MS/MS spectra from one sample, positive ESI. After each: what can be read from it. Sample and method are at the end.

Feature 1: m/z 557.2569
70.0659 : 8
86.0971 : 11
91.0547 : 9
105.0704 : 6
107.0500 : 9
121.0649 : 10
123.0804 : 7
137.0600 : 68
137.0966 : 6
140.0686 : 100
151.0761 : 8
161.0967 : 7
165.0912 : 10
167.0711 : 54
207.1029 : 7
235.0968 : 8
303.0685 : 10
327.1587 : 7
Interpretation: Fragments with one fitting formula: 167.0711 C9H11O3+, 151.0761 C9H11O2+, 137.0966 C9H13O+, 121.0649 C8H9O+, 107.0500 C7H7O+, 105.0704 C8H9+, 91.0547 C7H7+, 86.0971 C5H12N+, 70.0659 C4H8N+. Retention time: 11.5 min.

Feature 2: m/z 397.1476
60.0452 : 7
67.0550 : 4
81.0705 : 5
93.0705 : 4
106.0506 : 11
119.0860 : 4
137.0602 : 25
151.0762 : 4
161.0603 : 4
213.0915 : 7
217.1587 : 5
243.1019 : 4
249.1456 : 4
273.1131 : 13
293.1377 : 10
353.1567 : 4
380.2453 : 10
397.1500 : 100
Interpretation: Fragments with one fitting formula: 151.0762 C9H11O2+, 119.0860 C9H11+, 106.0506 C3H8NO3+, 93.0705 C7H9+, 81.0705 C6H9+, 67.0550 C5H7+. Retention time: 12.0 min.

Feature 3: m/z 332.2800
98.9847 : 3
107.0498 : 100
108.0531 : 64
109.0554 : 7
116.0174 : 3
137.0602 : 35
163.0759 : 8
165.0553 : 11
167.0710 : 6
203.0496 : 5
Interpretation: Fragments with one fitting formula: 107.0498 C7H7O+. Retention time: 11.6 min.

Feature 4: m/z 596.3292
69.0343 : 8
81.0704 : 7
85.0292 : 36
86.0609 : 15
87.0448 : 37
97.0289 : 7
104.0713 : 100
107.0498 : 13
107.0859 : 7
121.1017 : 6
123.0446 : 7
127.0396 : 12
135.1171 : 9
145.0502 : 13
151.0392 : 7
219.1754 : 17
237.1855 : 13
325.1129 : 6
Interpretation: Ion formula probably C27H50NO13+. Retention time: 11.3 min.
Fragment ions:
237.1855 C15H25O2+
219.1754 C15H23O+
151.0392 C8H7O3+
145.0502 C6H9O4+
135.1171 C10H15+
127.0396 C6H7O3+
123.0446 C7H7O2+
121.1017 C9H13+
107.0859 C8H11+
107.0498 C7H7O+
97.0289 C5H5O2+
87.0448 C4H7O2+
85.0292 C4H5O2+
81.0704 C6H9+
69.0343 C4H5O+

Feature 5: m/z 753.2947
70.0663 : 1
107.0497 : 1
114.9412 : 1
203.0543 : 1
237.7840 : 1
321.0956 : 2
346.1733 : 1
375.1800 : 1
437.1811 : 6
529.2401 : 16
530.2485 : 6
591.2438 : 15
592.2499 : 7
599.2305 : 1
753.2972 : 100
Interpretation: Likely formula C34H50O17 ([M+Na]+, ion C34H50NaO17+). Retention time: 11.7 min.

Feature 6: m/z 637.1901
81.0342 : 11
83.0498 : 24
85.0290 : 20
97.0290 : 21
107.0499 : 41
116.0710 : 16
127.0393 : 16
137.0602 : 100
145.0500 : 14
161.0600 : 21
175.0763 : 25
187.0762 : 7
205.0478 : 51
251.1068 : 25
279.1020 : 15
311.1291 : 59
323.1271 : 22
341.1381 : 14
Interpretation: Likely formula C31H34O13 ([M+Na]+, ion C31H34NaO13+). This scan alone may not settle the call. Retention time: 11.4 min.
Fragment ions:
341.1381 C18H22NaO5+
323.1271 C18H20NaO4+
311.1291 C19H19O4+
279.1020 C18H15O3+
205.0478 C9H10NaO4+
187.0762 C12H11O2+
175.0763 C11H11O2+
161.0600 C10H9O2+
145.0500 C6H9O4+
137.0602 C8H9O2+
127.0393 C6H7O3+
107.0499 C7H7O+
97.0290 C5H5O2+
85.0290 C4H5O2+
83.0498 C5H7O+
81.0342 C5H5O+

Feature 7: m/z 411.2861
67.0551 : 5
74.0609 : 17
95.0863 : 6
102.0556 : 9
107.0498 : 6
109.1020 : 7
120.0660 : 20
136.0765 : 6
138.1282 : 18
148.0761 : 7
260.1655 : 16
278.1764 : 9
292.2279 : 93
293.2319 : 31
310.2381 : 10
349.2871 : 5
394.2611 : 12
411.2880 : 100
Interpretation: Ion formula probably C22H39N2O5+. Retention time: 11.6 min.
Fragment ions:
411.2880 C22H39N2O5+ precursor
394.2611 C22H36NO5+ (NH3 lost)
349.2871 C21H37N2O2+ (CH2O3 lost)
292.2279 C18H30NO2+ (C4H9NO3 lost)
278.1764 C16H24NO3+ (C6H15NO2 lost)
148.0761 C9H10NO+
138.1282 C9H16N+
136.0765 C8H10NO+
120.0660 C4H10NO3+
109.1020 C8H13+
107.0498 C7H7O+
102.0556 C4H8NO2+
95.0863 C7H11+
74.0609 C3H8NO+
67.0551 C5H7+

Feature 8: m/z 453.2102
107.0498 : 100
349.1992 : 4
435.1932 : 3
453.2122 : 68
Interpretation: Fragments with one fitting formula: 107.0498 C7H7O+. Retention time: 11.2 min.

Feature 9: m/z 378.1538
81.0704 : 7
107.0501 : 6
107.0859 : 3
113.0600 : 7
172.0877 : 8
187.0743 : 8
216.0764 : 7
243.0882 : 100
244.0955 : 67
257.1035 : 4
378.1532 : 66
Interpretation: Fragments with one fitting formula: 172.0877 C10H10N3+, 113.0600 C6H9O2+, 107.0501 C7H7O+, 81.0704 C6H9+. Retention time: 12.2 min.

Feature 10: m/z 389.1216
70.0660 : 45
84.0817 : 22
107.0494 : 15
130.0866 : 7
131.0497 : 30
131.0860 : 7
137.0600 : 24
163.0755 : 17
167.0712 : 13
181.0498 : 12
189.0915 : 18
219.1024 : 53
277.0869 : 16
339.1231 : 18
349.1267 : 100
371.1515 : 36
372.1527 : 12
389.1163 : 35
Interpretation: Fragments with one fitting formula: 167.0712 C9H11O3+, 131.0860 C10H11+, 130.0866 C6H12NO2+, 107.0494 C7H7O+. Retention time: 11.2 min.

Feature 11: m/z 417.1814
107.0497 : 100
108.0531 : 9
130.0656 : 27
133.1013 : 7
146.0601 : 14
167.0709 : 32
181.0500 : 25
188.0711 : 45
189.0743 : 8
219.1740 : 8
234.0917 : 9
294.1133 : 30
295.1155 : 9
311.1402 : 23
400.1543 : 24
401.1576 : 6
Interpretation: Likely formula C25H24N2O4 ([M+H]+, ion C25H25N2O4+). This scan alone may not settle the call. Retention time: 11.8 min.
Fragment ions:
311.1402 C18H19N2O3+ (C7H6O lost)
294.1133 C18H16NO3+ (C7H9NO lost)
234.0917 C16H12NO+ (C9H13NO3 lost)
188.0711 C11H10NO2+
181.0500 C9H9O4+
167.0709 C9H11O3+
146.0601 C9H8NO+
133.1013 C10H13+
130.0656 C9H8N+
107.0497 C7H7O+

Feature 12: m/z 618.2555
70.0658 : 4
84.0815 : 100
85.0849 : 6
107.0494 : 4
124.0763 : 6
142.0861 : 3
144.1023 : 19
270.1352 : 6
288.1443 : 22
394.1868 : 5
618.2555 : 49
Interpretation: Fragments with one fitting formula: 144.1023 C7H14NO2+, 124.0763 C7H10NO+, 84.0815 C5H10N+. Retention time: 11.4 min.

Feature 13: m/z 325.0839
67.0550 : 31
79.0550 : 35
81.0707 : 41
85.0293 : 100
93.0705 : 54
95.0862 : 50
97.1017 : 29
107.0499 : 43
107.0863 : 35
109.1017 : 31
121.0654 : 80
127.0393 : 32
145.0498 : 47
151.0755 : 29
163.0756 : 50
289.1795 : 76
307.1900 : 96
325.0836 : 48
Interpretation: Fragments with one fitting formula: 127.0393 C6H7O3+, 121.0654 C8H9O+, 109.1017 C8H13+, 107.0863 C8H11+, 107.0499 C7H7O+, 97.1017 C7H13+, 95.0862 C7H11+, 93.0705 C7H9+, 85.0293 C4H5O2+, 81.0707 C6H9+, 79.0550 C6H7+, 67.0550 C5H7+. Retention time: 11.1 min.

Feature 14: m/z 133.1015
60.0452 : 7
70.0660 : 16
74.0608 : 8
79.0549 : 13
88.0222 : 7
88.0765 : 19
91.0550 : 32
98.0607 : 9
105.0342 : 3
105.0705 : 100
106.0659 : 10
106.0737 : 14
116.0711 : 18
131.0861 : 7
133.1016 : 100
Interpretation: Mass differences fit C2H4 to 105.0705, C3H6 to 91.0550. Fragments with one fitting formula: 131.0861 C10H11+, 105.0705 C8H9+, 91.0550 C7H7+, 79.0549 C6H7+. Retention time: 11.6 min.

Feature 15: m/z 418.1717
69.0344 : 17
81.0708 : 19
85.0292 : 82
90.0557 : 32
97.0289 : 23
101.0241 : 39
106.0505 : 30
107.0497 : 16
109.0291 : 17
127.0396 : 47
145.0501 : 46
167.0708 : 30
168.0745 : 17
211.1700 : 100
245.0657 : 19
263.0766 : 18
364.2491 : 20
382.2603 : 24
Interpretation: Ion formula probably C18H28NO10+. Retention time: 11.1 min.
Fragment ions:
263.0766 C10H15O8+ (C8H13NO2 lost)
211.1700 C13H23O2+
167.0708 C9H11O3+
145.0501 C6H9O4+
127.0396 C6H7O3+
109.0291 C6H5O2+
107.0497 C7H7O+
101.0241 C4H5O3+
97.0289 C5H5O2+
85.0292 C4H5O2+
81.0708 C6H9+
69.0344 C4H5O+

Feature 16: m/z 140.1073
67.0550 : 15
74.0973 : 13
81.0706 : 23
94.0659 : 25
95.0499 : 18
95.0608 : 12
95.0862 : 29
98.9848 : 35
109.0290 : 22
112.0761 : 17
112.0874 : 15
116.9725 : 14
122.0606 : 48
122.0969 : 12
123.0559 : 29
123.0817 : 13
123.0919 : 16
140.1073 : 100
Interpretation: Composition C8H14NO+; not identified further. Retention time: 11.8 min.
Fragment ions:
140.1073 C8H14NO+ precursor
123.0817 C8H11O+ (NH3 lost)
122.0969 C8H12N+ (H2O lost)
112.0761 C6H10NO+ (C2H4 lost)
95.0862 C7H11+ (CH3NO lost)
95.0499 C6H7O+ (C2H7N lost)
94.0659 C6H8N+ (C2H6O lost)
81.0706 C6H9+ (C2H5NO lost)
74.0973 C4H12N+ (C4H2O lost)
67.0550 C5H7+ (C3H7NO lost)

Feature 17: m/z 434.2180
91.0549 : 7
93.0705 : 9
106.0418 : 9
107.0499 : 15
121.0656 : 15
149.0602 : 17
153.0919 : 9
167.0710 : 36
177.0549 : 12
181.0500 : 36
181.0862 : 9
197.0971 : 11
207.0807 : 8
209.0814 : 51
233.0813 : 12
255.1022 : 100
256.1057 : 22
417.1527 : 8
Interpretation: Likely formula C23H28O7 ([M+NH4]+, ion C23H32NO7+). Retention time: 12.0 min.
Fragment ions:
255.1022 C16H15O3+ (C7H17NO4 lost)
233.0813 C13H13O4+
209.0814 C11H13O4+
207.0807 C15H11O+
197.0971 C14H13O+
181.0862 C10H13O3+
181.0500 C9H9O4+
177.0549 C10H9O3+
167.0710 C9H11O3+
153.0919 C9H13O2+
149.0602 C9H9O2+
121.0656 C8H9O+
107.0499 C7H7O+
93.0705 C7H9+
91.0549 C7H7+

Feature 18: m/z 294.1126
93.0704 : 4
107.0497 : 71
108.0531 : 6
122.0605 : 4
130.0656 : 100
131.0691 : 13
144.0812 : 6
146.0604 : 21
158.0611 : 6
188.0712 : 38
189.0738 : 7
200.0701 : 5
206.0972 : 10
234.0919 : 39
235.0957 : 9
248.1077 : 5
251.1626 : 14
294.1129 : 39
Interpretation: Likely formula C18H15NO3 ([M+H]+, ion C18H16NO3+). Retention time: 11.3 min.
Fragment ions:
294.1129 C18H16NO3+ precursor
248.1077 C17H14NO+ (CH2O2 lost)
234.0919 C16H12NO+ (C2H4O2 lost)
206.0972 C15H12N+ (C3H4O3 lost)
188.0712 C11H10NO2+ (C7H6O lost)
158.0611 C10H8NO+ (C8H8O2 lost)
146.0604 C9H8NO+ (C9H8O2 lost)
144.0812 C10H10N+ (C8H6O3 lost)
130.0656 C9H8N+ (C9H8O3 lost)
122.0605 C7H8NO+ (C11H8O2 lost)
107.0497 C7H7O+ (C11H9NO2 lost)
93.0704 C7H9+

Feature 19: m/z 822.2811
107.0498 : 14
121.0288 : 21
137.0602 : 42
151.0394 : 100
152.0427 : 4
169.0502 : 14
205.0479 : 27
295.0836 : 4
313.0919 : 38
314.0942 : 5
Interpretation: Fragments with one fitting formula: 169.0502 C8H9O4+, 151.0394 C8H7O3+, 137.0602 C8H9O2+, 107.0498 C7H7O+. Retention time: 11.6 min.

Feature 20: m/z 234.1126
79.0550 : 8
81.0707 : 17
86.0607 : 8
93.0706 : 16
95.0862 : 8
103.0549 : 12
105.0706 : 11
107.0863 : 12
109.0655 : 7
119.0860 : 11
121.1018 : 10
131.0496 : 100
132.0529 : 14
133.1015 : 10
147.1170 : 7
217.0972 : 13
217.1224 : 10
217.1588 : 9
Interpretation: Ion formula probably C13H16NO3+. Retention time: 11.7 min.
Fragment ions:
147.1170 C11H15+ (C2HNO3 lost)
133.1015 C10H13+ (C3H3NO3 lost)
131.0496 C9H7O+ (C4H9NO2 lost)
121.1018 C9H13+ (C4H3NO3 lost)
119.0860 C9H11+ (C4H5NO3 lost)
109.0655 C7H9O+ (C6H7NO2 lost)
107.0863 C8H11+ (C5H5NO3 lost)
105.0706 C8H9+ (C5H7NO3 lost)
103.0549 C8H7+ (C5H9NO3 lost)
95.0862 C7H11+ (C6H5NO3 lost)
93.0706 C7H9+ (C6H7NO3 lost)
86.0607 C4H8NO+ (C9H8O2 lost)
81.0707 C6H9+ (C7H7NO3 lost)
79.0550 C6H7+ (C7H9NO3 lost)

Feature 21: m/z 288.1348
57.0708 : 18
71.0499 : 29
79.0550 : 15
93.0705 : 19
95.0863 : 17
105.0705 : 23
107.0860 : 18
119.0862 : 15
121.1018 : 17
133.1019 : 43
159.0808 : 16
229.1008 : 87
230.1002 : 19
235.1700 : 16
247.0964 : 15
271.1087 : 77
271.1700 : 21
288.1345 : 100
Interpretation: Mass differences fit NH3 to 271.1087. Fragments with one fitting formula: 159.0808 C11H11O+, 133.1019 C10H13+, 121.1018 C9H13+, 119.0862 C9H11+, 107.0860 C8H11+, 105.0705 C8H9+, 95.0863 C7H11+, 93.0705 C7H9+, 79.0550 C6H7+, 71.0499 C4H7O+. Retention time: 12.0 min.

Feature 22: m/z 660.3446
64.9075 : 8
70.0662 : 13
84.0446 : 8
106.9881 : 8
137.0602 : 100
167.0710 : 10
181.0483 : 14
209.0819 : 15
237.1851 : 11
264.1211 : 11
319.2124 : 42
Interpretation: Fragments with one fitting formula: 167.0710 C9H11O3+, 84.0446 C4H6NO+. Retention time: 12.1 min.

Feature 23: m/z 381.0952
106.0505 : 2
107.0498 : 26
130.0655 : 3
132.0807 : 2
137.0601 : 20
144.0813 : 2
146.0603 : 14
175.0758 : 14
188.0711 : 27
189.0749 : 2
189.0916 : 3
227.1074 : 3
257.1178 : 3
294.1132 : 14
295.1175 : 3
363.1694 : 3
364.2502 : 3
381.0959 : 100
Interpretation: Likely formula C16H22O8 ([M+K]+, ion C16H22KO8+). Another ion of the same compound would help confirm this. Retention time: 12.0 min.
Fragment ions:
381.0959 C16H22KO8+ precursor
227.1074 C15H15O2+ (CH7KO6 lost)
189.0916 C12H13O2+ (C4H9KO6 lost)
175.0758 C11H11O2+
137.0601 C8H9O2+
107.0498 C7H7O+

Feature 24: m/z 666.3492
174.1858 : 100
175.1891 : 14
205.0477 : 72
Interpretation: Fragments with one fitting formula: 174.1858 C10H24NO+. Retention time: 11.6 min.

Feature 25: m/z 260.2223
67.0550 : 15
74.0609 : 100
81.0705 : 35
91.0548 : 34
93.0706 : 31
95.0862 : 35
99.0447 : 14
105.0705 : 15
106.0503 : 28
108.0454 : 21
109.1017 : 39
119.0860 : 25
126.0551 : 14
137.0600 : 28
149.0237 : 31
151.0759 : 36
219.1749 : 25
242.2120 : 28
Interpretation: Ion formula probably C14H30NO3+. Retention time: 11.8 min.
Fragment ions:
242.2120 C14H28NO2+ (H2O lost)
119.0860 C9H11+ (C5H19NO3 lost)
109.1017 C8H13+ (C6H17NO3 lost)
106.0503 C3H8NO3+ (C11H22 lost)
105.0705 C8H9+ (C6H21NO3 lost)
99.0447 C5H7O2+ (C9H23NO lost)
95.0862 C7H11+ (C7H19NO3 lost)
93.0706 C7H9+ (C7H21NO3 lost)
91.0548 C7H7+ (C7H23NO3 lost)
81.0705 C6H9+ (C8H21NO3 lost)
74.0609 C3H8NO+ (C11H22O2 lost)
67.0550 C5H7+ (C9H23NO3 lost)

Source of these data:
Species: Cyrtopodium glutiniferum
MS platform: Q Exactive Plus
Preparation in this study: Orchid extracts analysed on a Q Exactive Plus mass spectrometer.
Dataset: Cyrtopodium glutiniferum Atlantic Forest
